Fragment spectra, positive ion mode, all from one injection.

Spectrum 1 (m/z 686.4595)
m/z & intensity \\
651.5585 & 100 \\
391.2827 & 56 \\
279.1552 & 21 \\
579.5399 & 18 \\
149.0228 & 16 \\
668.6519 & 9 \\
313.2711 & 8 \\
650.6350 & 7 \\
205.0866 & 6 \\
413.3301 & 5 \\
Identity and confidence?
Best ion formula, uncertain: C40H64NO8+. Another ion of the same compound would help confirm this. tR 8.3 min.

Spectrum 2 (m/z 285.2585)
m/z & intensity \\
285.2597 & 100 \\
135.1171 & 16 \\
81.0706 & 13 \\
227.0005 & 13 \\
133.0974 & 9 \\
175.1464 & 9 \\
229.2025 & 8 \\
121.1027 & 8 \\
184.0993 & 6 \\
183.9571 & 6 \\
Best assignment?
Low-mass fragments fit 135.1171 C10H15+, 81.0706 C6H9+. tR 10.7 min.

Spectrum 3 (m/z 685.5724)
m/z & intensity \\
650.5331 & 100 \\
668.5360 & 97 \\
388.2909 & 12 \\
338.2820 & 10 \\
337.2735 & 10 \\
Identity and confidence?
Losses from the precursor: H2O + NH3 to 650.5331. Candidate ion formulas, none certain: C39H77N2O7+, score 0.19. tR 7.3 min.

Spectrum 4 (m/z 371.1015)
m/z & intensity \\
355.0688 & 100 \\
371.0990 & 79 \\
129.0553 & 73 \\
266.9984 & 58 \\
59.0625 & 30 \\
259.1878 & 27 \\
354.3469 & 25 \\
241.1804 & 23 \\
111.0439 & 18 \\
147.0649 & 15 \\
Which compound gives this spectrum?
Likely siloxane background ion. Estimated probability 0.95. tR 3.9 min.

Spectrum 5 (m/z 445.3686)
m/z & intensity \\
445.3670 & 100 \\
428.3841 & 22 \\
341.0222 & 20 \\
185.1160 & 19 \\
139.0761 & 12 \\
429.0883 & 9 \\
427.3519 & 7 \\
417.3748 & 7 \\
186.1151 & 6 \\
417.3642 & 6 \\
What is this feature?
Losses from the precursor: CO to 417.3748. Low-mass fragments fit 139.0761 C8H11O2+. tR 8.5 min.

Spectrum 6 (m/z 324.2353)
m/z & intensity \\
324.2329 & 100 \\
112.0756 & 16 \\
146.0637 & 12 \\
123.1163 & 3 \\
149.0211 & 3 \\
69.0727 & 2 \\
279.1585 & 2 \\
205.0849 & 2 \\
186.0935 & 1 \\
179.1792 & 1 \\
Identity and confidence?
Candidate ion formulas, none certain: C19H34NOS+, score 0.82. Top candidate: [M+H]+ of C19H33NOS. If C19H34NOS+: fragment formulas: 186.0935 C9H16NOS+, 179.1792 C13H23+, 146.0637 C6H12NOS+, 123.1163 C9H15+, 112.0756 C6H10NO+. tR 3.5 min.

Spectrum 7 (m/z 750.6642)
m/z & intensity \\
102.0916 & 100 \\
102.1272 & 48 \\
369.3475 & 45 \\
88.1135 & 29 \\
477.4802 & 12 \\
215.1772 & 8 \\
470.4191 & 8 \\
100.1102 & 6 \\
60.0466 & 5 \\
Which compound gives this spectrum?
Low-mass fragments fit 102.1272 C6H16N+, 102.0916 C5H12NO+. tR 10.6 min.

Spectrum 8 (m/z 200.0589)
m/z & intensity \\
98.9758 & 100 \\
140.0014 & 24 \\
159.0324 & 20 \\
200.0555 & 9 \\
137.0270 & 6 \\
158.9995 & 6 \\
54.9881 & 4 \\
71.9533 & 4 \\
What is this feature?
Likely calcium adduct ion: CaC7H14NO3+. Estimated probability 0.58. tR 8.5 min.

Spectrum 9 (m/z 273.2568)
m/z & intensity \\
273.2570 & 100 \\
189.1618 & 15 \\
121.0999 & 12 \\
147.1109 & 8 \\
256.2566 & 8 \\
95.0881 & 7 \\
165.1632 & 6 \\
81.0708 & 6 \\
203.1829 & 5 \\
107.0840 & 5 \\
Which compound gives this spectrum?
Best ion formula, uncertain: C20H33+. tR 10.7 min.

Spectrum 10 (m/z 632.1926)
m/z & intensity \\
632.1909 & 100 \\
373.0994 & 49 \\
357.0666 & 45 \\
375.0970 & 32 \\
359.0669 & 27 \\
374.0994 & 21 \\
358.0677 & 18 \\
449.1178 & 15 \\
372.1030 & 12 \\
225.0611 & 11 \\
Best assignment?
Unknown. tR 3.9 min.

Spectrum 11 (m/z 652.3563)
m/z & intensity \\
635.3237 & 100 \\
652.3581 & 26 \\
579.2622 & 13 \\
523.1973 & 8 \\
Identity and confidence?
Best ion formula, uncertain: C34H56NO7P2+. Estimated probability 0.57. tR 3.7 min.
Peaks:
  m/z 652.3581 C34H56NO7P2+ precursor
  m/z 635.3237 C34H53O7P2+ (loss of NH3)
  m/z 579.2622 C30H45O7P2+ (loss of C4H11N)

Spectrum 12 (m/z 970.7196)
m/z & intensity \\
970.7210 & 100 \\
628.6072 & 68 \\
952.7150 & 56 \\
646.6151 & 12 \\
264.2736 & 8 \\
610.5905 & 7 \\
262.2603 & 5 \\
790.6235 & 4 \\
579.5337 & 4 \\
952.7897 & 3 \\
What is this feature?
Ion formula C54H100NO13+; adduct and structure open. A better scan would help confirm this. tR 7.3 min.

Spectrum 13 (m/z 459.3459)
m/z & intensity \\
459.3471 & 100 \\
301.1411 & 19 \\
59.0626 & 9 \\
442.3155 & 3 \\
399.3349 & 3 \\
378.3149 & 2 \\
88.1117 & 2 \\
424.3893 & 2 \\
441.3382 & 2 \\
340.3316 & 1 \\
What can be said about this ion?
Low-mass fragments fit 88.1117 C5H14N+. tR 3.6 min.

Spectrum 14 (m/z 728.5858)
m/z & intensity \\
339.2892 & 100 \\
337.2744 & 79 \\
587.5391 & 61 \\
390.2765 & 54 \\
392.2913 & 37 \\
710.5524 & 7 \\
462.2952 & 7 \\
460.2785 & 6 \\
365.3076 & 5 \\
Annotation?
Candidate ion formulas, none certain: C45H78NO6+, score 0.08. tR 7.2 min.

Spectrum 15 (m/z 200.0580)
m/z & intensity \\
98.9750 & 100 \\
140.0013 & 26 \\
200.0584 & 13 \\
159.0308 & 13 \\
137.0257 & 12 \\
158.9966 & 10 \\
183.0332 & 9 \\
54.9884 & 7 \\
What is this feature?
Likely calcium adduct ion: CaC7H14NO3+. Estimated probability 0.58. tR 11.4 min.

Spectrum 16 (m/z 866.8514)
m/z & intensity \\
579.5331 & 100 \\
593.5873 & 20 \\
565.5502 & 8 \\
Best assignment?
Best ion formula, uncertain: C55H112NO5+. tR 11.4 min.

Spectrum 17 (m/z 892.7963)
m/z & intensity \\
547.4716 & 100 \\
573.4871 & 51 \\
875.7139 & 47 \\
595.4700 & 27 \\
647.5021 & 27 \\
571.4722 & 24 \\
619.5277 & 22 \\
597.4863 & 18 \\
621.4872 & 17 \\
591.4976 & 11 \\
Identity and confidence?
Best ion formula, uncertain: C55H106NO7+. tR 9.8 min.

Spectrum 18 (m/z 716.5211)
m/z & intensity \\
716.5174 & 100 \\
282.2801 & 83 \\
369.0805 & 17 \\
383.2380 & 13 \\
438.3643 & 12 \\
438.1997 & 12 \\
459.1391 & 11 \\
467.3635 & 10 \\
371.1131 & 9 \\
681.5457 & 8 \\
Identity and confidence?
Best ion formula, uncertain: C39H75NO8P+. Class: Glycerophospholipids. Estimated probability 0.84. tR 5.0 min.
Candidates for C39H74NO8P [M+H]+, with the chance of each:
  CCCCCC=CCC=CCCCCCCCC(=O)OCC(O)COP(=O)(O)OCCNC(=O)CCCCCCCCCCCCCCC 0.13
  CCCCCCC=CC=CCCCCCCCC(=O)OCC(O)COP(=O)(O)OCCNC(=O)CCCCCCCCCCCCCCC 0.09
  not listed 0.78
Peaks:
  m/z 716.5174 C39H75NO8P+ precursor
  m/z 467.3635 C28H52O3P+
  m/z 383.2380 C28H31O+
  m/z 282.2801 C18H36NO+

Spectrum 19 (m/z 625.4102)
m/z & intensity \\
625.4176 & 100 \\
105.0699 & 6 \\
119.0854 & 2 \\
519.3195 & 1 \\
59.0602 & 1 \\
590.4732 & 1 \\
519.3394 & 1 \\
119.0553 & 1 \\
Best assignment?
Low-mass fragments fit 119.0854 C9H11+, 105.0699 C8H9+, 59.0602 C2H7N2+. tR 5.0 min.

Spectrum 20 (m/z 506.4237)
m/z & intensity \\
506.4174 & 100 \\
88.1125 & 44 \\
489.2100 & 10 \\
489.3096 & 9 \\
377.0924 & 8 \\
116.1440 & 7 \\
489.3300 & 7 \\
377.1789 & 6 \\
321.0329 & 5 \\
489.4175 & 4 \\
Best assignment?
Low-mass fragments fit 116.1440 C7H18N+, 88.1125 C5H14N+. tR 4.3 min.

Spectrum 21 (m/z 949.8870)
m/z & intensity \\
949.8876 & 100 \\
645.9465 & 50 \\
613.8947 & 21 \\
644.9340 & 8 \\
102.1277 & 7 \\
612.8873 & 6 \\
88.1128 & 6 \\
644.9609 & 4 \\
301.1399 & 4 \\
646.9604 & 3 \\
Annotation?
Low-mass fragments fit 102.1277 C6H16N+, 88.1128 C5H14N+. tR 10.6 min.

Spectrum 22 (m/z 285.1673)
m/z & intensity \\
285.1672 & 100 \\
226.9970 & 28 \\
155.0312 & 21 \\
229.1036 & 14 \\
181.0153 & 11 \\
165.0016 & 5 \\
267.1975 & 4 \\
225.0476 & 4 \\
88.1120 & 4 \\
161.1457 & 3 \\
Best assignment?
Losses from the precursor: C4H8 to 229.1036. Low-mass fragments fit 88.1120 C5H14N+. tR 11.5 min.

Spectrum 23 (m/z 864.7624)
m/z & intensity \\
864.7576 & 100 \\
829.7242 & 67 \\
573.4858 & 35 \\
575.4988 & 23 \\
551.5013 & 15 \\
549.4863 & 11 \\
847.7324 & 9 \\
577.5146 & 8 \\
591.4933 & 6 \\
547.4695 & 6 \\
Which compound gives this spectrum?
Losses from the precursor: NH3 to 847.7324, H2O + NH3 to 829.7242. tR 9.2 min.

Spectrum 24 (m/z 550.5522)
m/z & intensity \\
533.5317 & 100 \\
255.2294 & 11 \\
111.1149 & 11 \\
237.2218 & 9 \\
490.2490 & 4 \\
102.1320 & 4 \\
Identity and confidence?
Candidate ion formulas, none certain: C36H72NO2+, score 0.36. tR 9.7 min.

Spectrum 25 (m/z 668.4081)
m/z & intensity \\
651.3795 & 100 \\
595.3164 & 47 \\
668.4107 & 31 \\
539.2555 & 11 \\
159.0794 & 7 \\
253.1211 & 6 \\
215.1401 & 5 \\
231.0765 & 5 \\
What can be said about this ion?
Losses from the precursor: NH3 to 651.3795. Candidate ion formulas, none certain: C38H58N3O5S+, score 0.10. tR 5.3 min.

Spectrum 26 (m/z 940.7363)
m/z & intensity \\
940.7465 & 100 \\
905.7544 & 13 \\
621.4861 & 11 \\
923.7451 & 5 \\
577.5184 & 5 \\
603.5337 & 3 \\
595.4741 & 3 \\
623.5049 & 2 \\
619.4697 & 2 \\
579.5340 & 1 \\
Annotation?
Ion formula C61H98NO6+; adduct and structure open. Class: Glycerolipids. Estimated probability 0.93. tR 9.6 min.
Peaks:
  m/z 940.7465 C61H98NO6+ precursor
  m/z 623.5049 C41H67O4+
  m/z 621.4861 C41H65O4+
  m/z 619.4697 C41H63O4+
  m/z 603.5337 C39H71O4+
  m/z 579.5340 C37H71O4+
  m/z 577.5184 C37H69O4+

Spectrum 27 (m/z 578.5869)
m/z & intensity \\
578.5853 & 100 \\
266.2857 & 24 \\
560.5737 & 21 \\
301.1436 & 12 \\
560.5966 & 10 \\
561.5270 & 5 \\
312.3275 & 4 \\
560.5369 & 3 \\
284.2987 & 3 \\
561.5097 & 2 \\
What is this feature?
Ion formula C38H76NO2+; adduct and structure open. A better scan would help confirm this. tR 8.1 min.

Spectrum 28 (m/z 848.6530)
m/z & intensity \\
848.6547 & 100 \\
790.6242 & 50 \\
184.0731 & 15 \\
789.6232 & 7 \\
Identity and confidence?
Tentatively the lipid PC O-42:6 (C50H90NO7P, [M+H]+). Another ion of the same compound would help confirm this. Estimated probability 0.57. tR 7.3 min.
Peaks:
  m/z 848.6547 C50H91NO7P+ precursor
  m/z 790.6242 C48H87O6P+•
  m/z 184.0731 C5H15NO4P+

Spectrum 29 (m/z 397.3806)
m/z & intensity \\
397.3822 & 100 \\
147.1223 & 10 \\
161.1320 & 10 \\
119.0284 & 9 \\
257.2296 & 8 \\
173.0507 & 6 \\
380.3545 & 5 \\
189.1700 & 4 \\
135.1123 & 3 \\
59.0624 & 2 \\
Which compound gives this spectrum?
Losses from the precursor: NH3 to 380.3545. Low-mass fragments fit 161.1320 C12H17+, 135.1123 C5H15N2O2+. tR 4.8 min.

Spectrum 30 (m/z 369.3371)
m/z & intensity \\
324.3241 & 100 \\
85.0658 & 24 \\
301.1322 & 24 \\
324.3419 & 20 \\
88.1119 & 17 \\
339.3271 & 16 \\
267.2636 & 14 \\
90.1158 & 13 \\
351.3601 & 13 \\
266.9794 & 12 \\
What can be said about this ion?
Losses from the precursor: CH2O to 339.3271. Low-mass fragments fit 88.1119 C5H14N+. tR 4.0 min.

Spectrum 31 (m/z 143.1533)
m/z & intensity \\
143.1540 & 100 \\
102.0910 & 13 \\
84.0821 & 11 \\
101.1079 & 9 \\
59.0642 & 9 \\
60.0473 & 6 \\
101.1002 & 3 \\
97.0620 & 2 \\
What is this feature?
Best ion formula, uncertain: C8H19N2+. The call may need more than this one scan. tR 8.5 min.

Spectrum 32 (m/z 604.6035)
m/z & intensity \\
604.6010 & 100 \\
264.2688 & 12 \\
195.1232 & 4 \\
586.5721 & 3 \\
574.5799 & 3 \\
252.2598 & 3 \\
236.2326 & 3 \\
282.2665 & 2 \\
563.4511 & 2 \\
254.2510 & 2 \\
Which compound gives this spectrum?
Best ion formula, uncertain: C40H78NO2+. tR 7.9 min.

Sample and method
This injection: run type: pooled QC; method: reversed-phase LC-MS positive mode QTOF
Project: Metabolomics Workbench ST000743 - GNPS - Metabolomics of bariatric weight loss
